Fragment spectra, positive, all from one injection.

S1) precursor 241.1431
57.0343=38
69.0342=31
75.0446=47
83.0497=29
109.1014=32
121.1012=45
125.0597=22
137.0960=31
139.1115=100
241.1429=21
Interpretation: Ion C13H21O4+, likely [M+H]+ of C13H20O4; structure open. Energy setting: 27.5.
Structure candidates for C13H20O4 [M+H]+, most likely first: CC1=CC(=O)CC(C)(C)C1C(=O)C(O)C(C)O (in silico) (12%); CC1=CC(=O)CC(C)(C)C12OC(C)C(O)C2O (5%); something else (83%)
Assigned peaks: 57.0343: C3H5O+ (C10H16O3 lost); 69.0342: C4H5O+ (C9H16O3 lost); 75.0446: C3H7O2+ (C10H14O2 lost); 83.0497: C5H7O+ (C8H14O3 lost); 109.1014: C8H13+ (C5H8O4 lost); 121.1012: C9H13+ (C4H8O4 lost); 125.0597: C7H9O2+ (C6H12O2 lost); 137.0960: C9H13O+ (C4H8O3 lost); 139.1115: C9H15O+ (C4H6O3 lost); 241.1429: precursor

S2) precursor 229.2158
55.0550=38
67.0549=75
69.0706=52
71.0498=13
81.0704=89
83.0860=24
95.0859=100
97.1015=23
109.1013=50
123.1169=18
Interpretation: Ion C14H29O2+, likely [M+H]+ of C14H28O2; structure open. Energy setting: 27.5.
Structure candidates for C14H28O2 [M+H]+, most likely first: 14-hydroxytetradecan-2-one, CC(=O)CCCCCCCCCCCCO (13%); something else (87%)
Assigned peaks: 55.0550: C4H7+ (C10H22O2 lost); 67.0549: C5H7+ (C9H22O2 lost); 69.0706: C5H9+ (C9H20O2 lost); 71.0498: C4H7O+ (C10H22O lost); 81.0704: C6H9+ (C8H20O2 lost); 83.0860: C6H11+ (C8H18O2 lost); 95.0859: C7H11+ (C7H18O2 lost); 97.1015: C7H13+ (C7H16O2 lost); 109.1013: C8H13+ (C6H16O2 lost); 123.1169: C9H15+ (C5H14O2 lost)

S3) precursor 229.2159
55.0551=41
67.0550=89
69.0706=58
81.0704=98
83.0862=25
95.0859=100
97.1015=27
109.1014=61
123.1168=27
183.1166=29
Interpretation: Ion C14H29O2+, likely [M+H]+ of C14H28O2; structure open. Energy setting: 27.5.
Structure candidates for C14H28O2 [M+H]+, most likely first: 14-hydroxytetradecan-2-one, CC(=O)CCCCCCCCCCCCO (13%); something else (87%)
Assigned peaks: 55.0551: C4H7+ (C10H22O2 lost); 67.0550: C5H7+ (C9H22O2 lost); 69.0706: C5H9+ (C9H20O2 lost); 81.0704: C6H9+ (C8H20O2 lost); 83.0862: C6H11+ (C8H18O2 lost); 95.0859: C7H11+ (C7H18O2 lost); 97.1015: C7H13+ (C7H16O2 lost); 109.1014: C8H13+ (C6H16O2 lost); 123.1168: C9H15+ (C5H14O2 lost)

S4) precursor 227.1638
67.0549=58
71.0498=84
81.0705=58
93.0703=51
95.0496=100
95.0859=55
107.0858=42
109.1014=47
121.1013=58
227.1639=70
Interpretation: Ion C13H23O3+, likely [M+H]+ of C13H22O3; structure open. Energy setting: 27.5.
Assigned peaks: 67.0549: C5H7+ (C8H16O3 lost); 71.0498: C4H7O+ (C9H16O2 lost); 81.0705: C6H9+ (C7H14O3 lost); 93.0703: C7H9+ (C6H14O3 lost); 95.0496: C6H7O+ (C7H16O2 lost); 95.0859: C7H11+ (C6H12O3 lost); 107.0858: C8H11+ (C5H12O3 lost); 109.1014: C8H13+ (C5H10O3 lost); 121.1013: C9H13+ (C4H10O3 lost); 227.1639: precursor

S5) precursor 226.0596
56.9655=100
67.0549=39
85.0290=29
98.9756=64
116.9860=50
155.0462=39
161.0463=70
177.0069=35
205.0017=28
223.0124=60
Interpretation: Small ions: 85.0290 C4H5O2+. Energy setting: 27.5.

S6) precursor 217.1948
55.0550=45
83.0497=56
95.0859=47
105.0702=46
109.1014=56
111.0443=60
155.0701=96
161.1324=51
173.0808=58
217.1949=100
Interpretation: Ion formula probably C16H25+. Energy setting: 27.5.
Assigned peaks: 55.0550: C4H7+ (C12H18 lost); 95.0859: C7H11+ (C9H14 lost); 105.0702: C8H9+ (C8H16 lost); 109.1014: C8H13+ (C8H12 lost); 161.1324: C12H17+ (C4H8 lost); 217.1949: precursor

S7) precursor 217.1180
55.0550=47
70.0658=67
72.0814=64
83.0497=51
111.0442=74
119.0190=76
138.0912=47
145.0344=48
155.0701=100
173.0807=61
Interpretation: Ion C9H17N2O4+, likely [M+H]+ of C9H16N2O4; structure open. Energy setting: 27.5.
Assigned peaks: 55.0550: C4H7+ (C5H10N2O4 lost); 70.0658: C4H8N+ (C5H9NO4 lost); 72.0814: C4H10N+ (C5H7NO4 lost); 83.0497: C5H7O+ (C4H10N2O3 lost); 111.0442: C6H7O2+ (C3H10N2O2 lost); 138.0912: C8H12NO+ (CH5NO3 lost); 155.0701: C8H11O3+ (CH6N2O lost); 173.0807: C8H13O4+ (CH4N2 lost)

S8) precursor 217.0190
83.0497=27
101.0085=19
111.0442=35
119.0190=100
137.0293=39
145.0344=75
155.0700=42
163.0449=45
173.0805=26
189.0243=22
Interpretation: Mass differences fit CO to 189.0243. Small ions: 83.0497 C5H7O+. Energy setting: 27.5.

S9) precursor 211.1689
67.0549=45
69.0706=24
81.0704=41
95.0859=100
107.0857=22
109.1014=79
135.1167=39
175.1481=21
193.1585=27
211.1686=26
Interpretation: Probably FA 13:1;O, C13H24O3, as [M+H-H2O]+. Energy setting: 27.5.
Assigned peaks: 67.0549: C5H7+ (C8H16O2 lost); 69.0706: C5H9+ (C8H14O2 lost); 81.0704: C6H9+ (C7H14O2 lost); 95.0859: C7H11+ (C6H12O2 lost); 107.0857: C8H11+ (C5H12O2 lost); 109.1014: C8H13+ (C5H10O2 lost); 135.1167: C10H15+ (C3H8O2 lost); 175.1481: C13H19+ (2 H2O lost); 193.1585: C13H21O+ (H2O lost); 211.1686: precursor

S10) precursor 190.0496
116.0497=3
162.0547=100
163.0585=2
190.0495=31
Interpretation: Tentatively Kynurenic acid, O=C(O)c1cc(=O)c2ccccc2[nH]1 (C10H7NO3, [M+H]+). Energy setting: 27.5.
Structure candidates for C10H7NO3 [M+H]+, most likely first: Kynurenic acid, O=C(O)c1cc(=O)c2ccccc2[nH]1 (65%); 8-hydroxy-2-quinolinecarboxylic acid, O=C(O)c1ccc2cccc(O)c2n1 (5%); something else (30%)
Assigned peaks: 162.0547: C9H8NO2+ (CO lost); 190.0495: precursor

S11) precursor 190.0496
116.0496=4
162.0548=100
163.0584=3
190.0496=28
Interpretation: Tentatively Kynurenic acid, O=C(O)c1cc(=O)c2ccccc2[nH]1 (C10H7NO3, [M+H]+). Energy setting: 27.5.
Structure candidates for C10H7NO3 [M+H]+, most likely first: Kynurenic acid, O=C(O)c1cc(=O)c2ccccc2[nH]1 (65%); 8-hydroxy-2-quinolinecarboxylic acid, O=C(O)c1ccc2cccc(O)c2n1 (5%); something else (30%)
Assigned peaks: 162.0548: C9H8NO2+ (CO lost); 190.0496: precursor

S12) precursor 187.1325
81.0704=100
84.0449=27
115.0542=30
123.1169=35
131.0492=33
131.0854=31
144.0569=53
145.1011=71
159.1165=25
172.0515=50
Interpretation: Ion formula probably C10H19O3+. This spectrum alone may not be enough to confirm it. Energy setting: 27.5.

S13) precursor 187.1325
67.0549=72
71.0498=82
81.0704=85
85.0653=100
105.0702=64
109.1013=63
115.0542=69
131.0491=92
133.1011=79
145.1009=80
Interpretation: Ion C10H19O3+, likely [M+H]+ of C10H18O3; structure open. Energy setting: 27.5.
Assigned peaks: 67.0549: C5H7+ (C5H12O3 lost); 71.0498: C4H7O+ (C6H12O2 lost); 81.0704: C6H9+ (C4H10O3 lost); 85.0653: C5H9O+ (C5H10O2 lost); 105.0702: C8H9+ (C2H10O3 lost); 109.1013: C8H13+ (C2H6O3 lost); 133.1011: C10H13+ (3 H2O lost)

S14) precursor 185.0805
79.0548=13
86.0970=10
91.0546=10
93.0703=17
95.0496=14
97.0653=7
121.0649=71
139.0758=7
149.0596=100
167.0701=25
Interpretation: Mass differences fit H2O to 167.0701, 2 H2O to 149.0596, CH2O2 + H2O to 121.0649. Small ions: 139.0758 C8H11O2+, 121.0649 C8H9O+, 97.0653 C6H9O+, 95.0496 C6H7O+, 93.0703 C7H9+, 91.0546 C7H7+, 79.0548 C6H7+. Energy setting: 27.5.

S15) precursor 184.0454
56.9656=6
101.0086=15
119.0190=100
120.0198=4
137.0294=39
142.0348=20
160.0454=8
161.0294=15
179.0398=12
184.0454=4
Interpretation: Likely magnesium adduct ion: MgC6H10NO4+. Energy setting: 27.5.

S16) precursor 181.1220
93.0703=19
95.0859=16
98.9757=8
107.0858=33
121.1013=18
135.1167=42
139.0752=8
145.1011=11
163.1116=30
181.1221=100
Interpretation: [M+H]+ of C11H16O2, probably Dihydroactinidiolide, CC1(C)CCCC2(C)OC(=O)C=C12. Likely class: Benzofurans. Energy setting: 27.5.
Structure candidates for C11H16O2 [M+H]+, most likely first: Dihydroactinidiolide, CC1(C)CCCC2(C)OC(=O)C=C12 (82%); something else (18%)
Assigned peaks: 93.0703: C7H9+ (C4H8O2 lost); 95.0859: C7H11+ (C4H6O2 lost); 107.0858: C8H11+ (C3H6O2 lost); 121.1013: C9H13+ (C2H4O2 lost); 135.1167: C10H15+ (CH2O2 lost); 139.0752: C8H11O2+ (C3H6 lost); 145.1011: C11H13+ (2 H2O lost); 163.1116: C11H15O+ (H2O lost); 181.1221: precursor

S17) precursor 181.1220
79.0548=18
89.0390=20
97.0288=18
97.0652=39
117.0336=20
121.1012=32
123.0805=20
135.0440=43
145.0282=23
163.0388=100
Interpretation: Ion formula C11H17O2+; adduct and structure open. Energy setting: 27.5.
Assigned peaks: 79.0548: C6H7+ (C5H10O2 lost); 89.0390: C7H5+ (C4H12O2 lost); 97.0288: C5H5O2+ (C6H12 lost); 97.0652: C6H9O+ (C5H8O lost); 121.1012: C9H13+ (C2H4O2 lost); 123.0805: C8H11O+ (C3H6O lost)

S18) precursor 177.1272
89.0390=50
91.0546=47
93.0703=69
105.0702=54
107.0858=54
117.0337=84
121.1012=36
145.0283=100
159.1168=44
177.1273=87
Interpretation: Ion formula C12H17O+; adduct and structure open. Energy setting: 27.5.
Assigned peaks: 89.0390: C7H5+ (C5H12O lost); 91.0546: C7H7+ (C5H10O lost); 93.0703: C7H9+ (C5H8O lost); 105.0702: C8H9+ (C4H8O lost); 107.0858: C8H11+ (C4H6O lost); 121.1012: C9H13+ (C3H4O lost); 159.1168: C12H15+ (H2O lost); 177.1273: precursor

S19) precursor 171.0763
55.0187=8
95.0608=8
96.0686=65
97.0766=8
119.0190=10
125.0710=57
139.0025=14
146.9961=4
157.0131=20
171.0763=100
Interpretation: Tentatively 1-methyl-5-imidazolelactic acid, Cn1cncc1CC(O)C(=O)O (C7H10N2O3, [M+H]+). Likely class: Azoles. Energy setting: 27.5.
Structure candidates for C7H10N2O3 [M+H]+, most likely first: 1-methyl-5-imidazolelactic acid, Cn1cncc1CC(O)C(=O)O (51%); 2-hydroxy-3-(1-methylimidazol-4-yl)propanoic acid, Cn1cnc(CC(O)C(=O)O)c1 (7%); something else (42%)
Assigned peaks: 55.0187: C3H3O+ (C4H8N2O2 lost); 95.0608: C5H7N2+ (C2H4O3 lost); 97.0766: C5H9N2+ (C2H2O3 lost); 125.0710: C6H9N2O+ (CH2O2 lost); 171.0763: precursor

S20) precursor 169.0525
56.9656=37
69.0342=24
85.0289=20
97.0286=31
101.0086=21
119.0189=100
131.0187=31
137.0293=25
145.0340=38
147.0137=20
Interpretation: No annotation. Energy setting: 27.5.

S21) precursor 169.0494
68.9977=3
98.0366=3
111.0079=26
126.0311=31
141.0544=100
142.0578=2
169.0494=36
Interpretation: Tentatively 2,6-Dimethoxyquinone, COC1=CC(=O)C=C(OC)C1=O (C8H8O4, [M+H]+). Likely class: Organooxygen compounds. Energy setting: 27.5.
Structure candidates for C8H8O4 [M+H]+, most likely first: 2,6-Dimethoxyquinone, COC1=CC(=O)C=C(OC)C1=O (58%); 2,5-Dimethoxy-1,4-benzoquinone, COC1=CC(=O)C(OC)=CC1=O (14%); 4,5-dimethoxycyclohexa-3,5-diene-1,2-dione, COC1=CC(=O)C(=O)C=C1OC (5%); 3,5-dimethoxycyclohexa-3,5-diene-1,2-dione, COC1=CC(=O)C(=O)C(OC)=C1 (4%); something else (19%)
Assigned peaks: 111.0079: C5H3O3+ (C3H6O lost); 126.0311: C6H6O3+•; 141.0544: C7H9O3+ (CO lost); 169.0494: precursor

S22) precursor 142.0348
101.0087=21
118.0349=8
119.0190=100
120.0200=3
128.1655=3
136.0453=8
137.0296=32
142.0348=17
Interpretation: Likely magnesium adduct ion: MgC4H8NO3+. Energy setting: 27.5.

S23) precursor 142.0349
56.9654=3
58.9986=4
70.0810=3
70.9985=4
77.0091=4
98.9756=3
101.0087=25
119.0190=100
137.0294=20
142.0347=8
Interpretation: Likely magnesium adduct ion: MgC4H8NO3+. Energy setting: 27.5.

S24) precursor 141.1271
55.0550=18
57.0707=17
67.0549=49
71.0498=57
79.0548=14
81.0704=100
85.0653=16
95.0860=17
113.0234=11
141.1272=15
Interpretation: Ion C9H17O+, likely [M+H]+ of C9H16O; structure open. Energy setting: 27.5.
Structure candidates for C9H16O [M+H]+, most likely first: 1-Nonen-4-one, C=CCC(=O)CCCCC (19%); 5-methyloct-2-en-4-one, CC=CC(=O)C(C)CCC (4%); something else (77%)
Assigned peaks: 55.0550: C4H7+ (C5H10O lost); 57.0707: C4H9+ (C5H8O lost); 67.0549: C5H7+ (C4H10O lost); 71.0498: C4H7O+ (C5H10 lost); 79.0548: C6H7+ (C3H10O lost); 81.0704: C6H9+ (C3H8O lost); 85.0653: C5H9O+ (C4H8 lost); 95.0860: C7H11+ (C2H6O lost); 141.1272: precursor

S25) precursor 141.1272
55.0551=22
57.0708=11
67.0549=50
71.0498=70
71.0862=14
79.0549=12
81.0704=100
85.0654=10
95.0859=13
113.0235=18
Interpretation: Ion C9H17O+, likely [M+H]+ of C9H16O; structure open. Energy setting: 27.5.
Structure candidates for C9H16O [M+H]+, most likely first: 1-Nonen-4-one, C=CCC(=O)CCCCC (19%); 5-methyloct-2-en-4-one, CC=CC(=O)C(C)CCC (4%); something else (77%)
Assigned peaks: 55.0551: C4H7+ (C5H10O lost); 57.0708: C4H9+ (C5H8O lost); 67.0549: C5H7+ (C4H10O lost); 71.0498: C4H7O+ (C5H10 lost); 71.0862: C5H11+ (C4H6O lost); 79.0549: C6H7+ (C3H10O lost); 81.0704: C6H9+ (C3H8O lost); 85.0654: C5H9O+ (C4H8 lost); 95.0859: C7H11+ (C2H6O lost)

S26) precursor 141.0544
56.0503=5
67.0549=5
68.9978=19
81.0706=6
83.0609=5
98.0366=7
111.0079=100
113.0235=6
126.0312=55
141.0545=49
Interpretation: Ion C7H9O3+, likely [M+H]+ of C7H8O3; structure open. Energy setting: 27.5.
Assigned peaks: 67.0549: C5H7+ (C2H2O3 lost); 68.9978: C3HO2+ (C4H8O lost); 111.0079: C5H3O3+ (C2H6 lost); 113.0235: C5H5O3+ (C2H4 lost); 126.0312: C6H6O3+•; 141.0545: precursor

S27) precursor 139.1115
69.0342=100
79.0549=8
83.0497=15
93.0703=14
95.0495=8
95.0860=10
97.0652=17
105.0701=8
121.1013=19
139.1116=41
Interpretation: Tentatively Isophorone, CC1=CC(=O)CC(C)(C)C1 (C9H14O, [M+H]+). Likely class: Organooxygen compounds. Energy setting: 27.5.
Structure candidates for C9H14O [M+H]+, most likely first: Isophorone, CC1=CC(=O)CC(C)(C)C1 (61%); 4-ethyl-3,4-dimethylcyclopent-2-en-1-one, CCC1(C)CC(=O)C=C1C (8%); 2-ethylidene-4,4-dimethylcyclopentan-1-one, CC=C1CC(C)(C)CC1=O (5%); 5-ethyl-3-methylcyclohex-2-en-1-one, CCC1CC(=O)C=C(C)C1 (4%); 3,6-dimethylcyclohept-2-en-1-one, CC1=CC(=O)CC(C)CC1 (4%); something else (18%)
Assigned peaks: 69.0342: C4H5O+ (C5H10 lost); 79.0549: C6H7+ (C3H8O lost); 83.0497: C5H7O+ (C4H8 lost); 93.0703: C7H9+ (C2H6O lost); 95.0495: C6H7O+ (C3H8 lost); 95.0860: C7H11+ (C2H4O lost); 97.0652: C6H9O+ (C3H6 lost); 105.0701: C8H9+ (CH6O lost); 121.1013: C9H13+ (H2O lost); 139.1116: precursor

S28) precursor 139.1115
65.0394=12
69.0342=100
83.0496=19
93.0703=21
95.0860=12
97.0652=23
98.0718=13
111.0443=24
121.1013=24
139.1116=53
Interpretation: Tentatively Isophorone, CC1=CC(=O)CC(C)(C)C1 (C9H14O, [M+H]+). Likely class: Organooxygen compounds. Energy setting: 27.5.
Structure candidates for C9H14O [M+H]+, most likely first: Isophorone, CC1=CC(=O)CC(C)(C)C1 (60%); 4-ethyl-3,4-dimethylcyclopent-2-en-1-one, CCC1(C)CC(=O)C=C1C (8%); 2-ethylidene-4,4-dimethylcyclopentan-1-one, CC=C1CC(C)(C)CC1=O (5%); 5-ethyl-3-methylcyclohex-2-en-1-one, CCC1CC(=O)C=C(C)C1 (4%); 3,6-dimethylcyclohept-2-en-1-one, CC1=CC(=O)CC(C)CC1 (4%); something else (19%)
Assigned peaks: 65.0394: C5H5+ (C4H10O lost); 69.0342: C4H5O+ (C5H10 lost); 83.0496: C5H7O+ (C4H8 lost); 93.0703: C7H9+ (C2H6O lost); 95.0860: C7H11+ (C2H4O lost); 97.0652: C6H9O+ (C3H6 lost); 121.1013: C9H13+ (H2O lost); 139.1116: precursor

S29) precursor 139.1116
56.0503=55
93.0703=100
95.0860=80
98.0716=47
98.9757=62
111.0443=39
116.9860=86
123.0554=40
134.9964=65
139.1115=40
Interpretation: Mass differences fit C2H6O to 93.0703. Small ions: 98.0716 C4H8N3+, 95.0860 C7H11+, 93.0703 C7H9+. Energy setting: 27.5.

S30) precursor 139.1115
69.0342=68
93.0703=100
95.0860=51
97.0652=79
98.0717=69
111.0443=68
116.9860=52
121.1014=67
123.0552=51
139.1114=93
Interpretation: Mass differences fit H2O to 121.1014, C3H6 to 97.0652, C2H6O to 93.0703. Small ions: 121.1014 C9H13+, 98.0717 C4H8N3+, 97.0652 C6H9O+, 95.0860 C7H11+, 93.0703 C7H9+. Energy setting: 27.5.

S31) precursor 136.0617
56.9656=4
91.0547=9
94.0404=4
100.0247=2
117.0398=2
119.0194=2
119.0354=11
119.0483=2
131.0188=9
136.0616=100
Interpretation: Ion formula probably C5H6N5+. This spectrum alone may not be enough to confirm it. Energy setting: 27.5.

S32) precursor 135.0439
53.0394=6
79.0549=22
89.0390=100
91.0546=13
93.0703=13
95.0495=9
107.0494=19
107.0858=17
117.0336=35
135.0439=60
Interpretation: Ion C8H7O2+, likely [M+H]+ of C8H6O2; structure open. Energy setting: 27.5.
Structure candidates for C8H6O2 [M+H]+, most likely first: Phthalide, O=C1OCc2ccccc21 (5%); cycloocta-2,5,7-triene-1,4-dione, O=c1ccccc(=O)cc1 (5%); 4H-1-benzofuran-2-one, O=C1C=C2CC=CC=C2O1 (4%); Phthalaldehyde, O=Cc1ccccc1C=O (3%); something else (83%)
Assigned peaks: 53.0394: C4H5+ (C4H2O2 lost); 79.0549: C6H7+ (C2O2 lost); 89.0390: C7H5+ (CH2O2 lost); 91.0546: C7H7+ (CO2 lost); 107.0494: C7H7O+ (CO lost); 117.0336: C8H5O+ (H2O lost); 135.0439: precursor

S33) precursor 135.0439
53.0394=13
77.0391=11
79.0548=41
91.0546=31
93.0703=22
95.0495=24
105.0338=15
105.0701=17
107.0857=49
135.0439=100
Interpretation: Ion formula C8H7O2+; adduct and structure open. Energy setting: 27.5.
Structure candidates, most likely first: 2-(hydroxymethyl)benzoic acid, O=C(O)c1ccccc1CO as [M+H-H2O]+ (12%); Phthalide, O=C1OCc2ccccc21 as [M+H]+ (5%); something else (83%)
Assigned peaks: 53.0394: C4H5+ (C4H2O2 lost); 77.0391: C6H5+ (C2H2O2 lost); 79.0548: C6H7+ (C2O2 lost); 91.0546: C7H7+ (CO2 lost); 105.0338: C7H5O+ (CH2O lost); 135.0439: precursor

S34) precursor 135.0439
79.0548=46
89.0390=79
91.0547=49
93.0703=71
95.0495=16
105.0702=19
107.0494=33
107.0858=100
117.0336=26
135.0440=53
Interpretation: Ion C8H7O2+, likely [M+H]+ of C8H6O2; structure open. Energy setting: 27.5.
Structure candidates for C8H6O2 [M+H]+, most likely first: Phthalide, O=C1OCc2ccccc21 (5%); cycloocta-2,5,7-triene-1,4-dione, O=c1ccccc(=O)cc1 (5%); 4H-1-benzofuran-2-one, O=C1C=C2CC=CC=C2O1 (4%); Phthalaldehyde, O=Cc1ccccc1C=O (3%); something else (83%)
Assigned peaks: 79.0548: C6H7+ (C2O2 lost); 89.0390: C7H5+ (CH2O2 lost); 91.0547: C7H7+ (CO2 lost); 107.0494: C7H7O+ (CO lost); 117.0336: C8H5O+ (H2O lost); 135.0440: precursor

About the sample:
Source given for the study: Catalpa ovata
Instrument: Q Exactive
Project: Reference metabolome of Catalpa ovata, several tissues, redundant spectra removed
